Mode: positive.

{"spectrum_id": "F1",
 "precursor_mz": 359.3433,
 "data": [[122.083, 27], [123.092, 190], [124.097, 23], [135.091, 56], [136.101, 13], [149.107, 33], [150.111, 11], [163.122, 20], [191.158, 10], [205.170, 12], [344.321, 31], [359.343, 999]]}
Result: Candidate ion formulas, none certain: C24H43N2+ (53% of fragment height). Assuming C24H43N2+: assigned ions: 205.170 C13H21N2+, 149.107 C9H13N2+, 123.092 C7H11N2+. Observed at 647 s.

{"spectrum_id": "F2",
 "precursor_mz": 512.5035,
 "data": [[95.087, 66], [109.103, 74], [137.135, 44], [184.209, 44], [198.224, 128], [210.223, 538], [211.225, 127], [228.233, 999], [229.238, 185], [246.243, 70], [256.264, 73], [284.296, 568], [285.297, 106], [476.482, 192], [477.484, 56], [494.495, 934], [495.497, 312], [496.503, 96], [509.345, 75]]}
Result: Precursor loses H2O to 494.495, 2 H2O to 476.482. Candidate ion formulas, none certain: C32H66NO3+ (53% of fragment height). Top candidate: [M+H]+ of C32H65NO3. Assuming C32H66NO3+: fragments: 494.495 C32H64NO2+, 284.296 C18H38NO+, 256.264 C16H34NO+, 246.243 C14H32NO2+, 228.233 C14H30NO+, 210.223 C14H28N+, 198.224 C13H28N+. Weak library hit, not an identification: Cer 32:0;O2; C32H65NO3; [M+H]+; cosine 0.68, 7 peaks. Observed at 660 s.

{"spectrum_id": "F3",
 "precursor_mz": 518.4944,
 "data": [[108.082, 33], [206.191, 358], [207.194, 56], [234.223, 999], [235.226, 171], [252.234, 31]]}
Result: Best ion formula, uncertain: C34H64NO2+. (p = 0.84). Observed at 665 s.
Peak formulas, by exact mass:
206.191: C14H24N+
234.223: C16H28N+

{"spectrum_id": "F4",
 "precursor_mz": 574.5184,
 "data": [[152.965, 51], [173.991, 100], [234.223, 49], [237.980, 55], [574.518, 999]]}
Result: Best ion formula, uncertain: C35H69NNaO3+. This ion alone may not settle the call. Observed at 704 s.

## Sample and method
Source given for the study: food metagenome
Instrument: maXis
Method: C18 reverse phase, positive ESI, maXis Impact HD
Extract: ethanol-water (19:1)
Material: cricket
Data set: GFOP - Food - Italy - Italy plate2
